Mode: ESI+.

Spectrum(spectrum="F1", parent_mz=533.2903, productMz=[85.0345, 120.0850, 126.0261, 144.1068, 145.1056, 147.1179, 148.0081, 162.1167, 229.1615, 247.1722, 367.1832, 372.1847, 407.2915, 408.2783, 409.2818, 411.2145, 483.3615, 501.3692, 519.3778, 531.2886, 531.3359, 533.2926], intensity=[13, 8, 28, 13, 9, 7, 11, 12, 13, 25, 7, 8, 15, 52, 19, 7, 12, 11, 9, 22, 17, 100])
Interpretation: By mass alone: 147.1179 C11H15+. tR 273 s.

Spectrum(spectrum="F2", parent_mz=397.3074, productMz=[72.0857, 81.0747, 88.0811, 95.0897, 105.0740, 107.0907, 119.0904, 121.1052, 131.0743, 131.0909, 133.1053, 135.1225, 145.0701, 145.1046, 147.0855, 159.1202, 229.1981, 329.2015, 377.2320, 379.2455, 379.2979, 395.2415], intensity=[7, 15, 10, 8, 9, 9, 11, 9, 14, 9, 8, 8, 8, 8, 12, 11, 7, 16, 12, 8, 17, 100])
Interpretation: Neutral losses: H2O to 379.2979. tR 274 s.

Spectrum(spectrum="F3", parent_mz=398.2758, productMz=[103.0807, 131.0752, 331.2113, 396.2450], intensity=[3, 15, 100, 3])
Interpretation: Likely formula C18H36O8 ([M+NH4]+, ion C18H40NO8+). Another ion of the same compound would help confirm this. tR 266 s.
Fragment ions: 331.2113 = C17H31O6+

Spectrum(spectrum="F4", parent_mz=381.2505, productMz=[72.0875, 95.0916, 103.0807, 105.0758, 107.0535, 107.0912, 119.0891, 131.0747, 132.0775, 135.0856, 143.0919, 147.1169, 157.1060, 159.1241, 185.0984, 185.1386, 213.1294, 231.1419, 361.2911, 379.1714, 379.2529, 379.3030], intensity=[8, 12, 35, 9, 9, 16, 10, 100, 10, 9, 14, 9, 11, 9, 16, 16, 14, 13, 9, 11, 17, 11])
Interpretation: Best ion formula, uncertain: C18H37O8+. Another ion of the same compound would help confirm this. Much of the strong signal is not assigned to this ion. tR 266 s.

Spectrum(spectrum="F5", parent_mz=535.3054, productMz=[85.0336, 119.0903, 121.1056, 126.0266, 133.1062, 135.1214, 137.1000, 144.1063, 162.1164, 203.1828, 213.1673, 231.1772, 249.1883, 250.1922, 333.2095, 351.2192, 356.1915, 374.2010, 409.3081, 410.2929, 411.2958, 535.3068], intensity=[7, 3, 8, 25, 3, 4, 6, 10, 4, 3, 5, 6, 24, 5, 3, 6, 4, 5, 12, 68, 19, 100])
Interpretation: Best ion formula, uncertain: C25H47N2O8S+. tR 278 s.
Candidates for C25H46N2O8S [M+H]+, with the chance of each: C[N+](C)(C)CC(CC(=O)[O-])OC(=O)CCCCCCCC=CCCCCCC(=O)NCCS(=O)(=O)O (in silico), p=22%; something else, p=78%
Fragment ions: 119.0903 = C6H15S+; 133.1062 = C7H17S+; 203.1828 = C12H27S+; 213.1673 = C13H25S+; 231.1772 = C16H23O+; 249.1883 = C13H29O2S+; 333.2095 = C17H33O4S+; 351.2192 = C20H31O5+; 356.1915 = C18H30NO4S+; 374.2010 = C18H32NO5S+; 409.3081 = C23H41N2O4+; 410.2929 = C23H40NO5+

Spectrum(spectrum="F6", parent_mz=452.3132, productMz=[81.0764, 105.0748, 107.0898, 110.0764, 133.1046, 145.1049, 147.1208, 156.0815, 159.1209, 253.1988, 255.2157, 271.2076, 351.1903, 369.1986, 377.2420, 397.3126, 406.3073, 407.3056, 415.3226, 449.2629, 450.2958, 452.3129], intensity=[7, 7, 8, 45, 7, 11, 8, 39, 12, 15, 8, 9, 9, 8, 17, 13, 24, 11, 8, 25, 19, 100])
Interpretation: Best ion formula, uncertain: C24H42N3O5+. tR 274 s.

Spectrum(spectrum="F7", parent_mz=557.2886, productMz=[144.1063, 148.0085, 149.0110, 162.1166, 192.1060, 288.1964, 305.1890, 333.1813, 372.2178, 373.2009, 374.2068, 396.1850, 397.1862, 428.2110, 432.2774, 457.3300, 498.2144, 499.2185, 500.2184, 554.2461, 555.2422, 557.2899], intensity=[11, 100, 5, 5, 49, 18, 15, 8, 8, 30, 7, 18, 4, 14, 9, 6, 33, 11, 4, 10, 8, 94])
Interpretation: Best ion formula, uncertain: C25H46N2NaO8S+. Another ion of the same compound would help confirm this. tR 279 s.
Fragment ions: 148.0085 = C5H5N2NaS+•; 192.1060 = C8H18NO2S+; 333.1813 = C16H26N2NaO4+; 396.1850 = C18H31NNaO5S+; 498.2144 = C22H37NNaO8S+; 557.2899 = C25H46N2NaO8S+ precursor

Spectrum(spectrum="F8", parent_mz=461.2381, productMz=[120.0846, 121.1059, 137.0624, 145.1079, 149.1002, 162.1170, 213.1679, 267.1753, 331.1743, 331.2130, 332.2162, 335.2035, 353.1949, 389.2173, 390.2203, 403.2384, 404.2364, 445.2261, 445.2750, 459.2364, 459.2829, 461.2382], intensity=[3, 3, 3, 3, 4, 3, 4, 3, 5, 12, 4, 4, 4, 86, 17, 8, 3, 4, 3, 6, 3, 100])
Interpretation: Best ion formula, uncertain: C20H38NaO10+. tR 280 s.
Candidates for C20H38O10 [M+Na]+, with the chance of each: C=CCOCCOCCOCCOCCOCCOCCOCCOCCC(=O)O, p=47%; something else, p=53%
Fragment ions: 331.1743 = C14H28NaO7+; 353.1949 = C17H30NaO6+; 461.2382 = C20H38NaO10+ precursor

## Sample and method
Source: Mus musculus
MS platform: impact
Preparation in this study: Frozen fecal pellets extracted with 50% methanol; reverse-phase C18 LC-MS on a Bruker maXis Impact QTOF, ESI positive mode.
Sample: material: feces; latitude and longitude as deposited: 32.84 N, 117.26 W; time: day 21 post-infection; health: Chagas disease (infected); infection phase: post; extract: 50% methanol; method: LC-MS C18 positive ESI, maXis Impact; treatment: Trypanosoma cruzi infection (CL+Luc)
MassIVE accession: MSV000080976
